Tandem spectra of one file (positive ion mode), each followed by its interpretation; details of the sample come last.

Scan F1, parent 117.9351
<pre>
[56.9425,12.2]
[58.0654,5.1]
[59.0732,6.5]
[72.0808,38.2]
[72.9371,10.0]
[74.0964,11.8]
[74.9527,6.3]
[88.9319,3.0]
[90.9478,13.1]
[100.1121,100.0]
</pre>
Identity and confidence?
Unknown. The spectrum may be mixed. Elutes at 1 s. CE 32.

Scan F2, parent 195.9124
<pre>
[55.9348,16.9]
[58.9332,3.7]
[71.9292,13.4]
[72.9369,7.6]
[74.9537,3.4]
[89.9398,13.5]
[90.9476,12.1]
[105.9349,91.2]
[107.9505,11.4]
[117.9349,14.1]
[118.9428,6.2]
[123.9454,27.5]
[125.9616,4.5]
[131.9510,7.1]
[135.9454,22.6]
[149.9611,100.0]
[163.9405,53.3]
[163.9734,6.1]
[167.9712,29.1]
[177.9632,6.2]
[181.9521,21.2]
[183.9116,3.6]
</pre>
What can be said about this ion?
Reads as inorganic or metal-containing ion. Elutes at 1 s. CE 32.

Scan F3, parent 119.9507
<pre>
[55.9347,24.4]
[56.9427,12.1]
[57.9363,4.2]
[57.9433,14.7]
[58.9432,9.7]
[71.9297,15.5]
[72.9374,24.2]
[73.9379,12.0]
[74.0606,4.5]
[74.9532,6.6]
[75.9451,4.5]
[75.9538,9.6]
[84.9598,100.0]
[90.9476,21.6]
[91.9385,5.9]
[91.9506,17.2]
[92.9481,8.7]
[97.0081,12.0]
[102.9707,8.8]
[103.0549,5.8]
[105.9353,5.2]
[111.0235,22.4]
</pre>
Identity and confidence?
Reads as inorganic or metal-containing ion. Elutes at 1 s. CE 32.

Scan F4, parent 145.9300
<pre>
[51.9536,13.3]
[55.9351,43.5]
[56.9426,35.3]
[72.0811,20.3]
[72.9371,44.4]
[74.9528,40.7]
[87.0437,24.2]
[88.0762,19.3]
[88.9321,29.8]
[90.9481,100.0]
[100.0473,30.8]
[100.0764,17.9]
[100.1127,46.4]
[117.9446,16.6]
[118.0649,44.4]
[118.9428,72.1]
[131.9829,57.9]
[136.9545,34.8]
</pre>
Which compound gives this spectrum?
Probably not a sample metabolite as such: iron adduct ion, FeC2H2O4+. Elutes at 1 s. CE 32.

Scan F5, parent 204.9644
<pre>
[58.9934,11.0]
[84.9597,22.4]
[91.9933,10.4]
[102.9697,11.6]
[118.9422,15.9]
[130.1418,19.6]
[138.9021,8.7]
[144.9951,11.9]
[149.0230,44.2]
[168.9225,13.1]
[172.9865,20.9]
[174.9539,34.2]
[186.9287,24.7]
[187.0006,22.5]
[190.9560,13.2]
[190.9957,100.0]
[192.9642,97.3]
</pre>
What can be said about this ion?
Neutral losses: CH2O to 174.9539. Elutes at 1 s. CE 32.

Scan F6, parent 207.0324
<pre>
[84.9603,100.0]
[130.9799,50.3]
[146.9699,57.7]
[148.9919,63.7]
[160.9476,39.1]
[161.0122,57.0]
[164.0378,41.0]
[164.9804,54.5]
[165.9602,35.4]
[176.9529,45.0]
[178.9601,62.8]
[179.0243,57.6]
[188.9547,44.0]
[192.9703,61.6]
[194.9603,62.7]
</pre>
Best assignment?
Reads as inorganic or metal-containing ion. Elutes at 2 s. CE 32.

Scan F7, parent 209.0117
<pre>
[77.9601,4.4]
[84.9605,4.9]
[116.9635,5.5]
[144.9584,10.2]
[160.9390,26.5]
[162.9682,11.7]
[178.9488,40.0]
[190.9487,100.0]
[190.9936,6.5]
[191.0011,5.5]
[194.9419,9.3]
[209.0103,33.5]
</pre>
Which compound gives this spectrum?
Reads as inorganic or metal-containing ion. Elutes at 2 s. CE 32.

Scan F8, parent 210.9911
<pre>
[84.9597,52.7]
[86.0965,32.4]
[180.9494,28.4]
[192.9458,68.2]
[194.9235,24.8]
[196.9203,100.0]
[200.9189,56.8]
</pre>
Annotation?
Reads as inorganic or metal-containing ion. Elutes at 2 s. CE 32.

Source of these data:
Organism: Homo sapiens
MS platform: Thermo Q Exactive HF-X Orbitrap
Preparation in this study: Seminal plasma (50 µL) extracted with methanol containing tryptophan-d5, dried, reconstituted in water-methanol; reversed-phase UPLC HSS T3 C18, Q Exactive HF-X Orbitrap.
Material: NIST SRM 1950 blood plasma
Run type: standard
Run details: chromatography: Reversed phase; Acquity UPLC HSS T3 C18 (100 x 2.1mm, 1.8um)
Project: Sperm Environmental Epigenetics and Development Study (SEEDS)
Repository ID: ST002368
